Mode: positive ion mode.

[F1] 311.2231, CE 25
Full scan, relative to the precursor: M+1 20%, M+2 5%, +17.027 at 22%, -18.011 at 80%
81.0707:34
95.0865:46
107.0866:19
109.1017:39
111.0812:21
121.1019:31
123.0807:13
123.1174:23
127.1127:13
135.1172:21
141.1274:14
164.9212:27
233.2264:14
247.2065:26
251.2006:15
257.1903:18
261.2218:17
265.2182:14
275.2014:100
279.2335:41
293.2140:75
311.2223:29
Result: Composition C18H31O4+; not identified further. (p = 1.00). It comes off at 224 s.
Annotated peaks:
- m/z 81.0707 C6H9+
- m/z 95.0865 C7H11+
- m/z 107.0866 C8H11+
- m/z 109.1017 C8H13+
- m/z 111.0812 C7H11O+
- m/z 121.1019 C9H13+ loss of C9H18O4
- m/z 123.0807 C8H11O+ loss of C10H20O3
- m/z 123.1174 C9H15+ loss of C9H16O4
- m/z 127.1127 C8H15O+ loss of C10H16O3
- m/z 135.1172 C10H15+ loss of C8H16O4
- m/z 265.2182 C17H29O2+ loss of CH2O2
- m/z 293.2140 C18H29O3+ loss of H2O
- m/z 311.2223 precursor

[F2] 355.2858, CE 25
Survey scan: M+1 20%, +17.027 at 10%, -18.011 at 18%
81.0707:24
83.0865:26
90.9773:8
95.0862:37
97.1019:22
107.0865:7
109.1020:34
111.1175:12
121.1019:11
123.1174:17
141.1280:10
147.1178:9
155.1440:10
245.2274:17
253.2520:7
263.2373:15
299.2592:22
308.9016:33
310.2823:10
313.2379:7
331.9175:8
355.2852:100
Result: Fragments with one fitting formula: 155.1440 C10H19O+, 147.1178 C11H15+, 123.1174 C9H15+, 121.1019 C9H13+, 111.1175 C8H15+, 109.1020 C8H13+, 107.0865 C8H11+, 97.1019 C7H13+, 95.0862 C7H11+, 83.0865 C6H11+, 81.0707 C6H9+. No formula scored well. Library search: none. It comes off at 223 s.

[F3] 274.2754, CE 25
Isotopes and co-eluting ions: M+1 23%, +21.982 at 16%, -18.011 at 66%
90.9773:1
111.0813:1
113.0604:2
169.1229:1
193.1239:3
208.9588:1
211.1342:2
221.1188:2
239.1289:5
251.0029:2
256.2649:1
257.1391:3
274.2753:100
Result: Tentative composition C16H36NO2+. It comes off at 220 s.

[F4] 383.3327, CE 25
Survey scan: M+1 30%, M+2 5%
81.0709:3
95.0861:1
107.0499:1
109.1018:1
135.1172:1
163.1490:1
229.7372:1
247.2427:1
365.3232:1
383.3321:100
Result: [M+H]+ of C27H42O; best candidate, uncertain: 3,5-cholestadien-7-one, CC(C)CCCC(C)C1CCC2C3C(=O)C=C4C=CCCC4(C)C3CCC12C. (p = 0.51). It comes off at 225 s.
Chance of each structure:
- 3,5-cholestadien-7-one, CC(C)CCCC(C)C1CCC2C3C(=O)C=C4C=CCCC4(C)C3CCC12C as [M+H]+ 0.51
- CC(C)CCCC(C)C1CCC2C3=CC=C4CC(=O)CCC4(C)C3CCC21C as [M+H]+ 0.13
- 7-Oxocholesterol, CC(C)CCCC(C)C1CCC2C3C(=O)C=C4CC(O)CCC4(C)C3CCC12C as [M+H-H2O]+ 0.04
- CC(C)CCCC(C)C1CCC2C3C(C=O)=C4C=CCCC4(C)C3CCC12C as [M+H]+ 0.04
- something else 0.28
Annotated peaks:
- m/z 81.0709 C6H9+
- m/z 95.0861 C7H11+
- m/z 107.0499 C7H7O+
- m/z 109.1018 C8H13+
- m/z 135.1172 C10H15+
- m/z 163.1490 C12H19+
- m/z 365.3232 C27H41+ loss of H2O
- m/z 383.3321 precursor

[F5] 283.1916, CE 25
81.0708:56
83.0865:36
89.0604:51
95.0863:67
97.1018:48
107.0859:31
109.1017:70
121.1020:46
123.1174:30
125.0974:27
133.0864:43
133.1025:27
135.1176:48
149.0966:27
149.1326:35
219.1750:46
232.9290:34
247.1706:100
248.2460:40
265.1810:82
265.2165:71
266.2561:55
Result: Likely formula C16H26O4 ([M+H]+, ion C16H27O4+). (p = 0.74) The spectrum may be mixed. It comes off at 224 s.
Annotated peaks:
- m/z 81.0708 C6H9+
- m/z 83.0865 C6H11+
- m/z 95.0863 C7H11+ loss of C9H16O4
- m/z 97.1018 C7H13+ loss of C9H14O4
- m/z 107.0859 C8H11+ loss of C8H16O4
- m/z 109.1017 C8H13+ loss of C8H14O4
- m/z 121.1020 C9H13+ loss of C7H14O4
- m/z 123.1174 C9H15+ loss of C7H12O4
- m/z 125.0974 C8H13O+ loss of C8H14O3
- m/z 133.1025 C10H13+ loss of C6H14O4
- m/z 135.1176 C10H15+ loss of C6H12O4
- m/z 149.0966 C10H13O+ loss of C6H14O3
- m/z 247.1706 C16H23O2+ loss of 2 H2O

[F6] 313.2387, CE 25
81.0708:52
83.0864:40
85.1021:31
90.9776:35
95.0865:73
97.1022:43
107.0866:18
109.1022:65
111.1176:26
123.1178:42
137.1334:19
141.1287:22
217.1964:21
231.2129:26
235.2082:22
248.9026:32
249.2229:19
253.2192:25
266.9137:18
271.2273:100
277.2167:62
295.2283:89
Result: Composition C18H33O4+; not identified further. (p = 0.98) The spectrum may be mixed. It comes off at 222 s.
Annotated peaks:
- m/z 81.0708 C6H9+
- m/z 83.0864 C6H11+
- m/z 85.1021 C6H13+
- m/z 95.0865 C7H11+
- m/z 97.1022 C7H13+
- m/z 107.0866 C8H11+
- m/z 109.1022 C8H13+
- m/z 111.1176 C8H15+
- m/z 123.1178 C9H15+ loss of C9H18O4
- m/z 137.1334 C10H17+ loss of C8H16O4
- m/z 141.1287 C9H17O+ loss of C9H16O3
- m/z 217.1964 C16H25+ loss of C2H8O4
- m/z 231.2129 C17H27+ loss of CH6O4
- m/z 235.2082 C16H27O+ loss of C2H6O3
- m/z 249.2229 C17H29O+ loss of CH2O2 + H2O
- m/z 253.2192 C16H29O2+ loss of C2H4O2
- m/z 295.2283 C18H31O3+ loss of H2O

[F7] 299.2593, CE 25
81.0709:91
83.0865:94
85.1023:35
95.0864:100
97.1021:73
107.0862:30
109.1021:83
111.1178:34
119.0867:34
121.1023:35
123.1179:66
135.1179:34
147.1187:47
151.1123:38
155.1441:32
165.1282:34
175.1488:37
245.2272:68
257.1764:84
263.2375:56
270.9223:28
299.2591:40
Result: Likely formula C18H34O3 ([M+H]+, ion C18H35O3+). (p = 0.78) The spectrum may be mixed. It comes off at 222 s.
Chance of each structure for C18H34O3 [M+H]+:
- FA 18:1+1O, CCCCCCCCC1OC1CCCCCCCC(=O)O 0.11
- 10-Oxooctadecanoic acid, CCCCCCCCC(=O)CCCCCCCCC(=O)O 0.05
- 12-Oxooctadecanoic acid, CCCCCCC(=O)CCCCCCCCCCC(=O)O 0.04
- something else 0.80
Annotated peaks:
- m/z 81.0709 C6H9+
- m/z 83.0865 C6H11+
- m/z 85.1023 C6H13+
- m/z 95.0864 C7H11+
- m/z 97.1021 C7H13+
- m/z 107.0862 C8H11+ loss of C10H24O3
- m/z 109.1021 C8H13+ loss of C10H22O3
- m/z 111.1178 C8H15+ loss of C10H20O3
- m/z 119.0867 C9H11+ loss of C9H24O3
- m/z 121.1023 C9H13+ loss of C9H22O3
- m/z 123.1179 C9H15+ loss of C9H20O3
- m/z 135.1179 C10H15+ loss of C8H20O3
- m/z 147.1187 C11H15+ loss of C7H20O3
- m/z 151.1123 C10H15O+ loss of C8H20O2
- m/z 155.1441 C10H19O+ loss of C8H16O2
- m/z 299.2591 precursor

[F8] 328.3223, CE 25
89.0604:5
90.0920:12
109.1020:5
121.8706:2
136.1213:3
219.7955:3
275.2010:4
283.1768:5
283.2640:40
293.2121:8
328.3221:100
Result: Composition C20H42NO2+; not identified further. A better scan would help confirm this. The spectrum may be mixed. It comes off at 222 s.

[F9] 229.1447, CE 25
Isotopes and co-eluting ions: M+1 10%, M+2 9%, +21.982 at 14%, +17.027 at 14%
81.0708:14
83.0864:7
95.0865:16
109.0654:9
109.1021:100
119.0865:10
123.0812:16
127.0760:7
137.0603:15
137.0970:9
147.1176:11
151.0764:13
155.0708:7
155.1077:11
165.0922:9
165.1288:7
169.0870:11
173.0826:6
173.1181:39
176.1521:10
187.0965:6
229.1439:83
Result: Likely formula C12H20O4 ([M+H]+, ion C12H21O4+). (p = 0.76). It comes off at 220 s.
Annotated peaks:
- m/z 81.0708 C6H9+ loss of C6H12O4
- m/z 83.0864 C6H11+ loss of C6H10O4
- m/z 95.0865 C7H11+ loss of C5H10O4
- m/z 109.0654 C7H9O+ loss of C5H12O3
- m/z 109.1021 C8H13+ loss of C4H8O4
- m/z 119.0865 C9H11+ loss of C3H10O4
- m/z 123.0812 C8H11O+ loss of C4H10O3
- m/z 127.0760 C7H11O2+ loss of C5H10O2
- m/z 137.0970 C9H13O+ loss of C3H8O3
- m/z 147.1176 C11H15+ loss of CH6O4
- m/z 151.0764 C9H11O2+ loss of C3H10O2
- m/z 155.0708 C8H11O3+ loss of C4H10O
- m/z 155.1077 C9H15O2+ loss of C3H6O2
- m/z 165.0922 C10H13O2+ loss of C2H8O2
- m/z 165.1288 C11H17O+ loss of CH2O2 + H2O
- m/z 169.0870 C9H13O3+ loss of C3H8O
- m/z 173.0826 C8H13O4+ loss of C4H8
- m/z 173.1181 C9H17O3+ loss of C3H4O
- m/z 229.1439 precursor

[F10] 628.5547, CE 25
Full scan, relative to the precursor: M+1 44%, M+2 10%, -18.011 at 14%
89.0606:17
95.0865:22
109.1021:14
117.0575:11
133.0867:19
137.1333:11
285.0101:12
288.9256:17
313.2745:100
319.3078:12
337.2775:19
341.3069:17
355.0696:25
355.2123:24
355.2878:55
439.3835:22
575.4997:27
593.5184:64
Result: Tentative composition C37H74NO6+. (p = 0.85). It comes off at 222 s.
Annotated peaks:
- m/z 95.0865 C7H11+
- m/z 109.1021 C8H13+
- m/z 137.1333 C10H17+
- m/z 337.2775 C21H37O3+
- m/z 341.3069 C21H41O3+
- m/z 355.2878 C21H39O4+
- m/z 439.3835 C27H51O4+ loss of C10H23NO2
- m/z 593.5184 C37H69O5+ loss of H2O + NH3

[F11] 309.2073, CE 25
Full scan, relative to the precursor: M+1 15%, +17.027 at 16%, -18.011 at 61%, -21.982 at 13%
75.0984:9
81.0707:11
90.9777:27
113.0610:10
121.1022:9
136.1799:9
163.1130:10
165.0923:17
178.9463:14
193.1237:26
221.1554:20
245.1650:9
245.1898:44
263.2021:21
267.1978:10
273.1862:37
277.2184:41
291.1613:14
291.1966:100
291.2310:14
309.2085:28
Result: Composition C18H29O4+; not identified further. It comes off at 223 s.

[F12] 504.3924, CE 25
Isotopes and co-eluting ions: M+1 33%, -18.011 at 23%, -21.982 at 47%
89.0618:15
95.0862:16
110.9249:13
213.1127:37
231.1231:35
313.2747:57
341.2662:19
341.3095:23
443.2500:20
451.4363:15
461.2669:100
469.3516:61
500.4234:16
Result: Composition C27H54NO7+; not identified further. A better scan would help confirm this. It comes off at 225 s.

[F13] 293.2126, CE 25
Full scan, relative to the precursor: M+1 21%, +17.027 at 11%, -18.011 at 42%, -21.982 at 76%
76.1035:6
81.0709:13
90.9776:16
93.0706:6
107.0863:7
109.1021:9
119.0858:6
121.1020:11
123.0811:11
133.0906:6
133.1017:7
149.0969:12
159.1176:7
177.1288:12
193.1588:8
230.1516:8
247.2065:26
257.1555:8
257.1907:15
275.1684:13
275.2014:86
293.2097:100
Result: Fragments with one fitting formula: 159.1176 C12H15+, 133.1017 C10H13+, 123.0811 C8H11O+, 121.1020 C9H13+, 109.1021 C8H13+, 107.0863 C8H11+, 93.0706 C7H9+, 81.0709 C6H9+. No formula scored well. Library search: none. It comes off at 220 s.

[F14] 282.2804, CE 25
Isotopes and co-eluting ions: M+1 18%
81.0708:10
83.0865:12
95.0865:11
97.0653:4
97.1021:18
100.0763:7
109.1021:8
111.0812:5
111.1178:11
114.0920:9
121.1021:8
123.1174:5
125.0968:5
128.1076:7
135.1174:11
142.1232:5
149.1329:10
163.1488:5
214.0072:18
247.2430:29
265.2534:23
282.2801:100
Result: Composition C18H36NO+; not identified further. (p = 1.00). It comes off at 223 s.
Annotated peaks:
- m/z 81.0708 C6H9+
- m/z 83.0865 C6H11+ loss of C12H25NO
- m/z 95.0865 C7H11+ loss of C11H25NO
- m/z 97.0653 C6H9O+ loss of C12H27N
- m/z 97.1021 C7H13+ loss of C11H23NO
- m/z 100.0763 C5H10NO+ loss of C13H26
- m/z 109.1021 C8H13+ loss of C10H23NO
- m/z 111.0812 C7H11O+ loss of C11H25N
- m/z 111.1178 C8H15+ loss of C10H21NO
- m/z 114.0920 C6H12NO+ loss of C12H24
- m/z 121.1021 C9H13+ loss of C9H23NO
- m/z 123.1174 C9H15+ loss of C9H21NO
- m/z 125.0968 C8H13O+ loss of C10H23N
- m/z 128.1076 C7H14NO+ loss of C11H22
- m/z 135.1174 C10H15+ loss of C8H21NO
- m/z 142.1232 C8H16NO+ loss of C10H20
- m/z 149.1329 C11H17+ loss of C7H19NO
- m/z 282.2801 precursor

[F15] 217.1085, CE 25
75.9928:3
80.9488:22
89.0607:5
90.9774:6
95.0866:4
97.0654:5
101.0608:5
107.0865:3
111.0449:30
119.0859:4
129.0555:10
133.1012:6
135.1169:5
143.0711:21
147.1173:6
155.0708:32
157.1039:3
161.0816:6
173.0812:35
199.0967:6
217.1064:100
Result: Fragments with one fitting formula: 129.0555 C6H9O3+, 111.0449 C6H7O2+, 107.0865 C8H11+, 101.0608 C5H9O2+, 97.0654 C6H9O+, 95.0866 C7H11+, 89.0607 C4H9O2+. No formula scored well. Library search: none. The spectrum may be mixed. It comes off at 221 s.

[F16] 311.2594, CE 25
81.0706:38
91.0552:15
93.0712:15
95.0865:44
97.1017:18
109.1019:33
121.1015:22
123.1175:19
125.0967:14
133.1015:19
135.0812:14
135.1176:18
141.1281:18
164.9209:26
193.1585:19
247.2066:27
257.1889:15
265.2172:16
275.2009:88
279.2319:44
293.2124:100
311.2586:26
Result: Composition C19H35O3+; not identified further. This ion alone may not settle the call. (p = 0.98) The spectrum may be mixed. It comes off at 225 s.
Annotated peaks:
- m/z 81.0706 C6H9+
- m/z 91.0552 C7H7+
- m/z 93.0712 C7H9+
- m/z 95.0865 C7H11+
- m/z 97.1017 C7H13+
- m/z 109.1019 C8H13+
- m/z 121.1015 C9H13+ loss of C10H22O3
- m/z 123.1175 C9H15+ loss of C10H20O3
- m/z 125.0967 C8H13O+ loss of C11H22O2
- m/z 133.1015 C10H13+ loss of C9H22O3
- m/z 135.0812 C9H11O+ loss of C10H24O2
- m/z 135.1176 C10H15+ loss of C9H20O3
- m/z 141.1281 C9H17O+ loss of C10H18O2
- m/z 311.2586 precursor

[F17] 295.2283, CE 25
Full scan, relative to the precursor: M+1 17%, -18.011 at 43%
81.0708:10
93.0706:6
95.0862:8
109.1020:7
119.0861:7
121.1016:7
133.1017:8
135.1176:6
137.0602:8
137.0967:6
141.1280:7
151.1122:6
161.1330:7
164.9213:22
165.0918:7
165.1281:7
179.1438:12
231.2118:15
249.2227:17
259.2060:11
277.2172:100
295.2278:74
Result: Composition C18H31O3+; not identified further. It comes off at 225 s.

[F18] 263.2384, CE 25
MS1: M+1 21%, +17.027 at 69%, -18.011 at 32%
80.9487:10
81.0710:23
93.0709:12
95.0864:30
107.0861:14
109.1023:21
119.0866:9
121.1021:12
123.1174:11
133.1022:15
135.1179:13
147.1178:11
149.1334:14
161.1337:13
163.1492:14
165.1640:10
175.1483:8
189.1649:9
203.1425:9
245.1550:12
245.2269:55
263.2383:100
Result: Composition C18H31O+; not identified further. (p = 1.00). It comes off at 225 s.
Annotated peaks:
- m/z 81.0710 C6H9+ loss of C12H22O
- m/z 93.0709 C7H9+ loss of C11H22O
- m/z 95.0864 C7H11+ loss of C11H20O
- m/z 107.0861 C8H11+ loss of C10H20O
- m/z 109.1023 C8H13+ loss of C10H18O
- m/z 119.0866 C9H11+ loss of C9H20O
- m/z 121.1021 C9H13+ loss of C9H18O
- m/z 123.1174 C9H15+ loss of C9H16O
- m/z 133.1022 C10H13+ loss of C8H18O
- m/z 135.1179 C10H15+ loss of C8H16O
- m/z 147.1178 C11H15+ loss of C7H16O
- m/z 149.1334 C11H17+ loss of C7H14O
- m/z 161.1337 C12H17+ loss of C6H14O
- m/z 163.1492 C12H19+ loss of C6H12O
- m/z 189.1649 C14H21+ loss of C4H10O
- m/z 263.2383 precursor

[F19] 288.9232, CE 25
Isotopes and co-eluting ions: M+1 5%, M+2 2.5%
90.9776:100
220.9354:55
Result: Reads as inorganic or metal-containing ion. (p = 0.65). It comes off at 223 s.

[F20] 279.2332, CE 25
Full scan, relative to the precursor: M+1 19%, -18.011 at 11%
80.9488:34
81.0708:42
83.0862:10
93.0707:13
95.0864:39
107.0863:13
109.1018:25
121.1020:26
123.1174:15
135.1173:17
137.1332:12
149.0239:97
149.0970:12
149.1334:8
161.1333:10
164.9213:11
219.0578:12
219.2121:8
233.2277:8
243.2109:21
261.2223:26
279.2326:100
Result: Composition C18H31O2+; not identified further. Likely class: Fatty Acyls. (p = 1.00). It comes off at 223 s.
Annotated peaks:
- m/z 81.0708 C6H9+ loss of C12H22O2
- m/z 83.0862 C6H11+ loss of C12H20O2
- m/z 93.0707 C7H9+ loss of C11H22O2
- m/z 95.0864 C7H11+ loss of C11H20O2
- m/z 107.0863 C8H11+ loss of C10H20O2
- m/z 109.1018 C8H13+ loss of C10H18O2
- m/z 121.1020 C9H13+ loss of C9H18O2
- m/z 123.1174 C9H15+ loss of C9H16O2
- m/z 135.1173 C10H15+ loss of C8H16O2
- m/z 137.1332 C10H17+ loss of C8H14O2
- m/z 149.0970 C10H13O+ loss of C8H18O
- m/z 149.1334 C11H17+ loss of C7H14O2
- m/z 161.1333 C12H17+ loss of C6H14O2
- m/z 219.2121 C16H27+ loss of C2H4O2
- m/z 233.2277 C17H29+ loss of CH2O2
- m/z 279.2326 precursor

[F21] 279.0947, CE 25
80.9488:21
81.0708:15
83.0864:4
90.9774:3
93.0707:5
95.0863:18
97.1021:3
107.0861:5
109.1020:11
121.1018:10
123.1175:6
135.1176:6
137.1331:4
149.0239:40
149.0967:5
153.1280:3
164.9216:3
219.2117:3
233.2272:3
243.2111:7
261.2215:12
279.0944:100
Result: Tentative composition C18H16OP+. The call may need more than this one scan. The spectrum may be mixed. It comes off at 225 s.

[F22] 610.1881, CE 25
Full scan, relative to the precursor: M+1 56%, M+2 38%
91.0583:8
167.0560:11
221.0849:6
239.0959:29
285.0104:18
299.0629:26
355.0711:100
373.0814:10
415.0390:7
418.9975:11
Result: Reads as siloxane background ion. (p = 0.95). It comes off at 220 s.

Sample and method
Organism: Mus musculus
Instrument: Thermo Q Exactive Plus Orbitrap
Sample: method: positive mode, reversed phase C18; treatment: normal diet; genotype: LBP overexpression knock-in (LBP KI/KI); time: 16 weeks; material: liver; chromatography: Reversed phase; ACQUITY UPLC CSH C18 (100 x 2.1mm,1.7um)
Title: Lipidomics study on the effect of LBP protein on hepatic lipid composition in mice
